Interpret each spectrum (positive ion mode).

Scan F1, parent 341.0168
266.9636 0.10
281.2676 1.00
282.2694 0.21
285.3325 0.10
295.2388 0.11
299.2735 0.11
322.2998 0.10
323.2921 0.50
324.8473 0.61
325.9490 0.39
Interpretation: Likely inorganic or metal-containing ion. A better scan would help confirm this. (p = 0.78). RT = 18.3 min

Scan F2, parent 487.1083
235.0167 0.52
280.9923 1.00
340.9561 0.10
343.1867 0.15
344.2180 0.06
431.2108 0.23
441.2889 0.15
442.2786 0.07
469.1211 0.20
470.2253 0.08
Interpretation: Tentative formulas, best first: C21H29BrKN4O2+ (45% of fragment height). Top candidate: [M+K]+ of C21H29BrN4O2. Under C21H29BrKN4O2+: fragment formulas: 343.1867 C17H28KN4O+, 340.9561 C15H11BrKO2+. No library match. RT = 18.2 min

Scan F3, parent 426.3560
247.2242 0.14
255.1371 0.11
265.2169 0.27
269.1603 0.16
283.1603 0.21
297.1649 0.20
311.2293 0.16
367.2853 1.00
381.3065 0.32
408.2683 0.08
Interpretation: Tentative composition C25H48NO4+. A better scan would help confirm this. RT = 18.1 min

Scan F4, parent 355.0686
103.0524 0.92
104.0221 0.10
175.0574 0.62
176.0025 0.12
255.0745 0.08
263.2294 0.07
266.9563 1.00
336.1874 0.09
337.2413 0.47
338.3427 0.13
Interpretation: Likely siloxane background ion. A better scan would help confirm this. (p = 0.93). RT = 18.4 min

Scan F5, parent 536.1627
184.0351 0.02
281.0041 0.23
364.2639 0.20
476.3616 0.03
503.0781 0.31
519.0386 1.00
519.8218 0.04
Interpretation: Likely siloxane background ion. A better scan would help confirm this. (p = 0.93). RT = 18.5 min

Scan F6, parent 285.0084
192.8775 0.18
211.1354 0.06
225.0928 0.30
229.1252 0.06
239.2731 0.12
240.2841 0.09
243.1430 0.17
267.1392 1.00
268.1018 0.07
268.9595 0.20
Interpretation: Likely inorganic or metal-containing ion. A better scan would help confirm this. (p = 0.78). RT = 18.3 min

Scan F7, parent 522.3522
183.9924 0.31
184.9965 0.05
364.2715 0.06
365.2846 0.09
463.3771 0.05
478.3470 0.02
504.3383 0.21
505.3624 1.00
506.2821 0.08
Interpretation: Composition C26H53NO7P+; not identified further. A better scan would help confirm this. Much of the strong signal is not assigned to this ion. RT = 18.1 min

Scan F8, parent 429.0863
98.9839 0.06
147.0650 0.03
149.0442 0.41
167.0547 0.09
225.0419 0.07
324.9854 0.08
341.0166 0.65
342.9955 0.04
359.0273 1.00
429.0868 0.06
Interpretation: Likely siloxane background ion. (p = 0.95). RT = 18.1 min

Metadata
Sample origin: Mus musculus
Mass spectrometer: LTQ Orbitrap Velos Pro
Study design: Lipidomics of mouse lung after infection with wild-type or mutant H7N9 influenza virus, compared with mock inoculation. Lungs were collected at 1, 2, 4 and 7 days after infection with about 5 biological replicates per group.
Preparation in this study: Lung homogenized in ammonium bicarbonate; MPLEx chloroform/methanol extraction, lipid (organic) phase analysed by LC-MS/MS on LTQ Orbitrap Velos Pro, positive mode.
Time: 2 days
Material: lung
Method: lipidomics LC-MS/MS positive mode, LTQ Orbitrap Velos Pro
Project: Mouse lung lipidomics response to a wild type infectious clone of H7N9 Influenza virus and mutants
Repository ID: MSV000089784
